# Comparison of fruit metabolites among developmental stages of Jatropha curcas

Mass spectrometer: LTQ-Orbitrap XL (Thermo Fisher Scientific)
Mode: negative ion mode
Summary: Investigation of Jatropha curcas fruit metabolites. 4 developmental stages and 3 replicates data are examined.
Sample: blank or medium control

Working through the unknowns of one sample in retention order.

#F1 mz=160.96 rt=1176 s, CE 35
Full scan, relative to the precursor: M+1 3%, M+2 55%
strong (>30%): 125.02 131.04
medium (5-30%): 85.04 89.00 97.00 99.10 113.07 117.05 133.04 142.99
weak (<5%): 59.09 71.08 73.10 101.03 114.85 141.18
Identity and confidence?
Tentative composition C6H3Cl2O-. Possibly formed in the source.

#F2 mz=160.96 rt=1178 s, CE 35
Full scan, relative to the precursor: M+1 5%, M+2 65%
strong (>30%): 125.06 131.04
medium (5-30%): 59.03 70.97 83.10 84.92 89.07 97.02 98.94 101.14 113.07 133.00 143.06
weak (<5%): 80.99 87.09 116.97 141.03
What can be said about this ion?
Ion formula C6H3Cl2O-; adduct and structure open. Possibly formed in the source.

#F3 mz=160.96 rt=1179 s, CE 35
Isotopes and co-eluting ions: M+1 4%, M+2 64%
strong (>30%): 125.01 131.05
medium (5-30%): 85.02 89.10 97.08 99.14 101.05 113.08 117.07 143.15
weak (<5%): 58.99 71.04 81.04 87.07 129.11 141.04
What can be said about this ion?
Tentative composition C6H3Cl2O-. Possibly formed in the source.

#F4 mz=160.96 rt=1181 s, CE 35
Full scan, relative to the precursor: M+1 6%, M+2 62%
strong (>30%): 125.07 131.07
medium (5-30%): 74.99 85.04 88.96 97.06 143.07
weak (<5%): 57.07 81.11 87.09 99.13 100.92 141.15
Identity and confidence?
Tentative composition C6H3Cl2O-. Possibly formed in the source.

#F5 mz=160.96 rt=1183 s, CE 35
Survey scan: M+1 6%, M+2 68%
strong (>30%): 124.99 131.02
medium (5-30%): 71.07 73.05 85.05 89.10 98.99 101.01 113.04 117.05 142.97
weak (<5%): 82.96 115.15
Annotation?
Tentative composition C6H3Cl2O-. Possibly formed in the source.

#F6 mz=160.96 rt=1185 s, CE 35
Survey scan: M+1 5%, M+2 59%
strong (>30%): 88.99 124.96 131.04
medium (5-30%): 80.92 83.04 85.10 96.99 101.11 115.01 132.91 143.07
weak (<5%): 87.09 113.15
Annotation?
Tentative composition C6H3Cl2O-. Possibly formed in the source.

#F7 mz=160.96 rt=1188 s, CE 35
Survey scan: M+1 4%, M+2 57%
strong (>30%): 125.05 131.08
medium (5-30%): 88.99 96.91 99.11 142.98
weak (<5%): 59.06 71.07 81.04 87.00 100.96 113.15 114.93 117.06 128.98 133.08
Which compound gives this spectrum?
Tentative composition C6H3Cl2O-. Possibly formed in the source.

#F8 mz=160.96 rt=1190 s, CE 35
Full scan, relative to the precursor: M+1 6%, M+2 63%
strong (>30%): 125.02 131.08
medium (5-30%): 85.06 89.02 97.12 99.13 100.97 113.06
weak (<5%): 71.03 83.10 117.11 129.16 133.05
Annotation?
Tentative composition C6H3Cl2O-. Possibly formed in the source.

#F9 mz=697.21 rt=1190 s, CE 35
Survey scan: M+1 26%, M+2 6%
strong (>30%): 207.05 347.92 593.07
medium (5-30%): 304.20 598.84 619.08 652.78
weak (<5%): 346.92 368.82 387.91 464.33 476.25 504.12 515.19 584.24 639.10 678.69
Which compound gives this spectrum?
Tentative composition C32H37N6O8S2-. This ion alone may not settle the call.

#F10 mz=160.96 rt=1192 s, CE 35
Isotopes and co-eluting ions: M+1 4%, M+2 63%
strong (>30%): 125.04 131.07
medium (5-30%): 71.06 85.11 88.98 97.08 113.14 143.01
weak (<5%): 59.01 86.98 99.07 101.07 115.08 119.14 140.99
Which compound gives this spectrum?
Tentative composition C6H3Cl2O-. Possibly formed in the source.

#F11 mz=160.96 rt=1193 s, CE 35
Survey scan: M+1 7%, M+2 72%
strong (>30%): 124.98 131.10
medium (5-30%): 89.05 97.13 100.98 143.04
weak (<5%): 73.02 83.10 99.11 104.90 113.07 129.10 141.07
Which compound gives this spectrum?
Tentative composition C6H3Cl2O-. Possibly formed in the source.

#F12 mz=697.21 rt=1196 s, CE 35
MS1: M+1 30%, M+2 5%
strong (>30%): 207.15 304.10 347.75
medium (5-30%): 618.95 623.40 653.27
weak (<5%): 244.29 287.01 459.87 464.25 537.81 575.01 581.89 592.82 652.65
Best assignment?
Tentative composition C32H37N6O8S2-. This ion alone may not settle the call.

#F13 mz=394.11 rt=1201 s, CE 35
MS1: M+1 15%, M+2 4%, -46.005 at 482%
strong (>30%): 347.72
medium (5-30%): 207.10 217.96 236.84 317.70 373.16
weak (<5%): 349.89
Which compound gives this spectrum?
Tentative composition C17H20N3O6S-. This ion alone may not settle the call.

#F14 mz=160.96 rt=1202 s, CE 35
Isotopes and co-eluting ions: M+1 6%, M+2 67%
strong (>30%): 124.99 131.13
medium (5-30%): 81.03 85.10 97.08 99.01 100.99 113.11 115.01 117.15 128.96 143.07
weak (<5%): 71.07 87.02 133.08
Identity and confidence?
Tentative composition C6H3Cl2O-. Possibly formed in the source.

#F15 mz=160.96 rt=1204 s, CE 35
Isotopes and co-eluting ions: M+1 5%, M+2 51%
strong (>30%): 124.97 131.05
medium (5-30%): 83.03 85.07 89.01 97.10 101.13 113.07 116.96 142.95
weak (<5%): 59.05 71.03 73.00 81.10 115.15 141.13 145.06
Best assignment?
Ion formula C6H3Cl2O-; adduct and structure open. Possibly formed in the source.

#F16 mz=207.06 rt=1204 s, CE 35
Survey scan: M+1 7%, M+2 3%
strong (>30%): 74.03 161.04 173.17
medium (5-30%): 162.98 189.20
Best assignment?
Tentative composition C10H11N2OS-. Possibly formed in the source.

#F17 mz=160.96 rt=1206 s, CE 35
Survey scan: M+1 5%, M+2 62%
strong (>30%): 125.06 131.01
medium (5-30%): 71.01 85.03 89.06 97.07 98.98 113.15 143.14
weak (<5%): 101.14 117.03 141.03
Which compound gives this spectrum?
Ion formula C6H3Cl2O-; adduct and structure open. Possibly formed in the source.

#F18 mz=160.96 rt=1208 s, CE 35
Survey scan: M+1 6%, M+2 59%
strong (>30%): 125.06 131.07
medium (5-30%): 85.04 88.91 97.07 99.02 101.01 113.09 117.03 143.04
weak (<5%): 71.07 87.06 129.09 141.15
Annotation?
Ion formula C6H3Cl2O-; adduct and structure open. Possibly formed in the source.

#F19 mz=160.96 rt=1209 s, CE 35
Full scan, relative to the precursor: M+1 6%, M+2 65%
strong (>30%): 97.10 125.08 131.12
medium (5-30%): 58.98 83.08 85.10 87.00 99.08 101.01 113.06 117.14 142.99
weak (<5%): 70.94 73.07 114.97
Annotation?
Ion formula C6H3Cl2O-; adduct and structure open. Possibly formed in the source.
